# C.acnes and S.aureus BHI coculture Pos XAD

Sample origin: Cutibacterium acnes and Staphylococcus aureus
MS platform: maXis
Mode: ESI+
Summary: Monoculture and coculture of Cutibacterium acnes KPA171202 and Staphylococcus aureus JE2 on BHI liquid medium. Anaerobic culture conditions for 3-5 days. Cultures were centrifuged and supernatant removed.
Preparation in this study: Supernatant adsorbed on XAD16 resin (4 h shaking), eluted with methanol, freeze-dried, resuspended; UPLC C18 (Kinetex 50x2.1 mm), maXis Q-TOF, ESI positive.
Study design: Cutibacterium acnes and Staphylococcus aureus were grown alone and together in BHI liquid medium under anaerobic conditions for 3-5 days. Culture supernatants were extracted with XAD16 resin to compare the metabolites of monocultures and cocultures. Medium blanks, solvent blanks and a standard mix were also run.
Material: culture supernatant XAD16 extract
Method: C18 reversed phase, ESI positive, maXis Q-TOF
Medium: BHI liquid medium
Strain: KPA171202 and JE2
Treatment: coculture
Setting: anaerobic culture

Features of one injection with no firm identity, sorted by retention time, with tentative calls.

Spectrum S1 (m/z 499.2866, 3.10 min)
(127.0864 272) C6H11N2O+
(129.1031 73)
(130.0491 112) C5H8NO3+
(147.0776 319) C8H9N3+•
(155.0813 448) C7H11N2O2+
(171.1493 211) C9H19N2O+
(199.1407 92)
(244.1283 999) C10H18N3O4+
(284.1212 80)
(301.1503 513) C12H21N4O5+
Identity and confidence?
Likely formula C22H38N6O7 ([M+H]+, ion C22H39N6O7+). Confidence 0.85.
Possible structures for C22H38N6O7 [M+H]+ (probability): 0.17 CC(C)C(N)C(=O)NC(C(=O)NCC(=O)N1CCCC1C(=O)NC(CCC(N)=O)C(=O)O)C(C)C (in silico) | 0.83 something else

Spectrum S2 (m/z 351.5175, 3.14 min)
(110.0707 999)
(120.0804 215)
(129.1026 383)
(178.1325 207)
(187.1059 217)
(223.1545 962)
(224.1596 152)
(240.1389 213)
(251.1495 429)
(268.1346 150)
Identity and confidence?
Fragments with one fitting formula: 129.1026 C6H13N2O+, 120.0804 C8H10N+. Often a marker: 120.0804 (phenylalanine immonium); isomers are possible. Formula: undetermined. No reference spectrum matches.

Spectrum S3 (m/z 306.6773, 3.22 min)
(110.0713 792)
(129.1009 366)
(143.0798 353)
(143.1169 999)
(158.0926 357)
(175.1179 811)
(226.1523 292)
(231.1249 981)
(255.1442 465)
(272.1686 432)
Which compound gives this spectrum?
Formula: undetermined. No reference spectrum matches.

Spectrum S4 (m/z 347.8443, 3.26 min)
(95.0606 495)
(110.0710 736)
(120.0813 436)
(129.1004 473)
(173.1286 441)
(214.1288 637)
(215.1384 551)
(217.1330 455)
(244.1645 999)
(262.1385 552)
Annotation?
Fragments with one fitting formula: 120.0813 C8H10N+, 95.0606 C5H7N2+. Often a marker: 120.0813 (phenylalanine immonium); isomers are possible. Formula: undetermined. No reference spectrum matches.

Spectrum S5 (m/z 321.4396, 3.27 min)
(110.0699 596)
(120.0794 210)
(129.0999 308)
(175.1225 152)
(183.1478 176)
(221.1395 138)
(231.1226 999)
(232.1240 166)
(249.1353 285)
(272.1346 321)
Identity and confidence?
Formula: undetermined. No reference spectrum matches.

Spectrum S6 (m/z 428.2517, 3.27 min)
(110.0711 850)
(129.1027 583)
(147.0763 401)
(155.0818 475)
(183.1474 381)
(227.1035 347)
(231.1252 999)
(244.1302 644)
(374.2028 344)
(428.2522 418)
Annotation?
Fragments with one fitting formula: 129.1027 C6H13N2O+. Formula: undetermined. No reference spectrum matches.

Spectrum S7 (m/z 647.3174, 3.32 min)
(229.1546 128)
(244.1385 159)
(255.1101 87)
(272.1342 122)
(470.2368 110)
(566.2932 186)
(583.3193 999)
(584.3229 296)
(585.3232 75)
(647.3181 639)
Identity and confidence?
Ion formula probably C26H47N8O9S+.

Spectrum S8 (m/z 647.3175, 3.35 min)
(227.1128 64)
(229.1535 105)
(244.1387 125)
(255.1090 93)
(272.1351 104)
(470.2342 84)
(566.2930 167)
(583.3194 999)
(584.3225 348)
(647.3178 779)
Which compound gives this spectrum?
Ion formula probably C26H47N8O9S+.

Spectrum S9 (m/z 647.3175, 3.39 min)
(227.1130 75)
(229.1537 124) C11H21N2O3+
(244.1395 168) C9H18N5O3+
(255.1073 97)
(272.1346 130)
(470.2358 93)
(566.2933 190)
(583.3188 999)
(584.3225 297)
(647.3182 718) C26H47N8O9S+ precursor
Best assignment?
Ion formula probably C26H47N8O9S+. Confidence 0.87.

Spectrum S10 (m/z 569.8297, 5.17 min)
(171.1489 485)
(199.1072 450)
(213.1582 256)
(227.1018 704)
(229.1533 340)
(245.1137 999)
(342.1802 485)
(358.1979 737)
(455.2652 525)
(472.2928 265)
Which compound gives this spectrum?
Formula: undetermined. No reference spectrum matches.

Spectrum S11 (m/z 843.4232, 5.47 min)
(169.1326 14) C9H17N2O+
(215.1372 26)
(409.2075 11)
(437.2017 23)
(438.2033 18)
(603.3459 51)
(604.3486 14)
(744.3541 50)
(745.3586 20)
(843.4224 999) C38H60N8NaO12+ precursor
What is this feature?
Likely formula C38H60N8O12 ([M+Na]+, ion C38H60N8NaO12+). Another ion of the same compound would help confirm this. Confidence 0.75.

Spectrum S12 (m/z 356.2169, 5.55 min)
(129.0647 210) C5H9N2O2+
(132.1012 114) C6H14NO2+
(154.1588 236) C10H20N+
(197.1279 999) C10H17N2O2+
(197.1635 138) C11H21N2O+
(198.1315 106)
(199.0869 50)
(211.1780 139) C12H23N2O+
(243.1696 241) C12H23N2O3+
(244.1719 55)
Which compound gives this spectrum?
Ion formula probably C17H30N3O5+. Confidence 0.66.

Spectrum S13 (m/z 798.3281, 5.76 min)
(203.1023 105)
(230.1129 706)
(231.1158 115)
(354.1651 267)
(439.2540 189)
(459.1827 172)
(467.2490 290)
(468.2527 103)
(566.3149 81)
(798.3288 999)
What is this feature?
Ion formula probably C35H49N7NaO13+. Another ion of the same compound would help confirm this. Confidence 0.67.

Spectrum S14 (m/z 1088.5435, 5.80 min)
(233.1279 188) C13H17N2O2+
(261.1234 429) C14H17N2O3+
(376.1847 740)
(453.2074 607)
(454.2116 150)
(489.2704 144)
(600.2767 999)
(601.2811 304)
(713.3616 557)
(714.3633 223)
Annotation?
Ion formula probably C53H74N11O14+. Confidence 0.52.

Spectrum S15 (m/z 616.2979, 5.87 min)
(120.0804 187) C8H10N+
(183.1488 48) C10H19N2O+
(229.1537 999) C11H21N2O3+
(230.1569 136)
(241.0809 32)
(376.2236 47)
Which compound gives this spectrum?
Likely formula C30H41N5O9 ([M+H]+, ion C30H42N5O9+). Confidence 0.82.
Possible structures for C30H41N5O9 [M+H]+ (probability): 0.07 CCC(C)C(NC(=O)C1CCCN1C(=O)C(Cc1ccccc1)NC(=O)C(CCC(=O)O)NC(=O)C1CCC(=O)N1)C(=O)O (in silico) | 0.04 CC(C)CC(NC(=O)C1CCCN1C(=O)C(Cc1ccccc1)NC(=O)C(CCC(=O)O)NC(=O)C1CCC(=O)N1)C(=O)O (in silico) | 0.89 something else

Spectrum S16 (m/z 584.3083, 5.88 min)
(120.0806 235) C8H10N+
(197.1642 360) C11H21N2O+
(225.1596 163) C12H21N2O2+
(229.1537 748) C11H21N2O3+
(263.1385 981) C14H19N2O3+
(264.1420 191)
(360.1902 999) C19H26N3O4+
(361.1941 230)
(468.1912 176)
(581.2785 161)
Identity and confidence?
Ion formula probably C30H42N5O7+. Confidence 0.64.

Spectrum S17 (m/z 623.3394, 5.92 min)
(167.0805 96) C8H11N2O2+
(212.1023 368) C9H14N3O3+
(229.1536 999) C11H21N2O3+
(230.1563 112)
(281.1492 233)
(309.1444 211)
(395.1920 68) C18H27N4O6+
(477.9877 114)
(540.0052 277)
(558.0157 86)
Annotation?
Ion formula probably C29H47N6O9+. Confidence 0.65.

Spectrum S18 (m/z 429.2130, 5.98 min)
(129.0622 39)
(144.0788 63)
(146.0600 239) C9H8NO+
(159.0916 155) C10H11N2+
(170.0569 39)
(188.0695 999) C11H10NO2+
(189.0719 98)
(197.1271 186) C10H17N2O2+
(205.0963 67) C11H13N2O2+
(229.1523 62) C11H21N2O3+
Best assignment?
Likely formula C22H28N4O5 ([M+H]+, ion C22H29N4O5+). Confidence 0.85.

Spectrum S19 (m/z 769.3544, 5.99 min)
(183.1466 52) C8H20N2NaO+
(212.1035 76)
(229.1539 270)
(230.1123 45) C9H16N3O4+
(244.1301 49) C13H19NNaO2+
(245.1122 47)
(440.2469 65)
(534.2185 55)
(672.3003 83)
(769.3528 999) C39H50N6NaO9+ precursor
Which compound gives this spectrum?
Ion formula probably C39H50N6NaO9+. Another ion of the same compound would help confirm this. Confidence 0.67.

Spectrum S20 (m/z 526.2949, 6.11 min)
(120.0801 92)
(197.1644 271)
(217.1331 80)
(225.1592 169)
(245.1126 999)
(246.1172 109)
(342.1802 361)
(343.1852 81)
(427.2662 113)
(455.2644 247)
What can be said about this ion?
Fragments with one fitting formula: 120.0801 C8H10N+. Formula: undetermined. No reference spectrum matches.

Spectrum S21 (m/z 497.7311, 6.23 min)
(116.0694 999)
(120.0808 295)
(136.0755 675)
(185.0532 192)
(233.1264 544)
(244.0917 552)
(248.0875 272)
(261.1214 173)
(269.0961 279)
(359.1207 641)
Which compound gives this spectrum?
Fragments with one fitting formula: 136.0755 C8H10NO+, 120.0808 C8H10N+, 116.0694 C5H10NO2+. Often a marker: 136.0755 (tyrosine immonium), 120.0808 (phenylalanine immonium); isomers are possible. Formula: undetermined. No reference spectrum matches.

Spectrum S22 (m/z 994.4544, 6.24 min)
(233.1280 323) C13H17N2O2+
(261.1234 742)
(359.1191 208)
(376.1861 999)
(377.1877 220)
(506.1895 271)
(591.2822 260)
(619.2712 513)
(620.2755 196)
(994.4562 233) C47H64N9O15+ precursor
What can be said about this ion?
Ion formula probably C47H64N9O15+. Confidence 0.61.

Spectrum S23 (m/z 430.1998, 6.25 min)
(144.0793 66) C10H10N+
(146.0623 65) C6H12NOS+
(174.0581 811) C7H12NO2S+
(183.1524 82)
(202.0522 74) C8H12NO3S+
(229.1541 999) C11H21N2O3+
(230.1568 103)
(244.1279 60) C10H18N3O4+
(382.1945 80) C18H28N3O6+
(383.2025 59)
What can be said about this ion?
Ion formula probably C19H32N3O6S+. Confidence 0.74.

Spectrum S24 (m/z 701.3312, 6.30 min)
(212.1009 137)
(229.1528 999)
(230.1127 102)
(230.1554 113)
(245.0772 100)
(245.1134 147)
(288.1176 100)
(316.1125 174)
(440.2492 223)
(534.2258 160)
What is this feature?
Ranked ion formulas (unconfirmed): C40H44F3N4O4+ (score 0.48, explains 100%). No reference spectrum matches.

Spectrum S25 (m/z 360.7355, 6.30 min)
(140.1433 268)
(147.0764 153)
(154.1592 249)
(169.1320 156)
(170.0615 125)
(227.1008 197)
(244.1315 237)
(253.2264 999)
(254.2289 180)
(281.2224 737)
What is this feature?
Fragments with one fitting formula: 154.1592 C10H20N+, 140.1433 C9H18N+. Formula: undetermined. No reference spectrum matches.

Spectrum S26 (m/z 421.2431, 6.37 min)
(116.0714 54)
(151.1227 642) C9H15N2+
(152.1245 70)
(169.1366 44)
(179.1187 131)
(207.1118 999) C11H15N2O2+
(208.1153 98)
(215.1368 341) C10H19N2O3+
(307.1256 37)
(419.2429 37)
What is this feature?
Likely formula C21H32N4O5 ([M+H]+, ion C21H33N4O5+). Confidence 0.81.

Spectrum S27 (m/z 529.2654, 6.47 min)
(130.0658 71)
(227.1172 879) C14H15N2O+
(228.1207 136)
(229.1528 125) C11H21N2O3+
(255.1117 999) C15H15N2O2+
(256.1151 174)
(283.1062 246) C16H15N2O3+
(284.1085 61)
Identity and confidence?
Ion formula probably C27H37N4O7+. Another ion of the same compound would help confirm this. Confidence 0.84.

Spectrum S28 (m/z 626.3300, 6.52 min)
(183.1483 543) C10H19N2O+
(206.0549 185) C9H8N3O3+
(211.1420 435)
(229.1543 119) C11H21N2O3+
(273.1341 999) C14H17N4O2+
(274.1352 146)
(301.1280 517)
(302.1318 116)
(398.1818 121) C20H24N5O4+
(623.0311 154)
Annotation?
Likely formula C31H43N7O7 ([M+H]+, ion C31H44N7O7+). Confidence 0.85.

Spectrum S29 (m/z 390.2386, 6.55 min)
(105.0686 54) C8H9+
(120.0798 101) C8H10N+
(132.0803 350) C9H10N+
(188.1421 999) C13H18N+
(189.1462 143)
(231.1476 184) C14H19N2O+
(245.1651 193) C15H21N2O+
(273.1578 78) C16H21N2O2+
(277.1542 479) C15H21N2O3+
(278.1555 94)
What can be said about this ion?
Ion formula probably C21H32N3O4+. Confidence 0.78.

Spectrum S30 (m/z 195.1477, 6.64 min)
(98.0600 123) C5H8NO+
(107.0505 129)
(125.1088 81)
(135.0444 101)
(137.0697 999) C7H9N2O+
(138.0733 97)
(152.0914 79)
(154.0760 147)
(180.1278 286)
(195.1473 559) C11H19N2O+ precursor
Annotation?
Composition C11H19N2O+; not identified further. A better scan would help confirm this. Confidence 0.98.
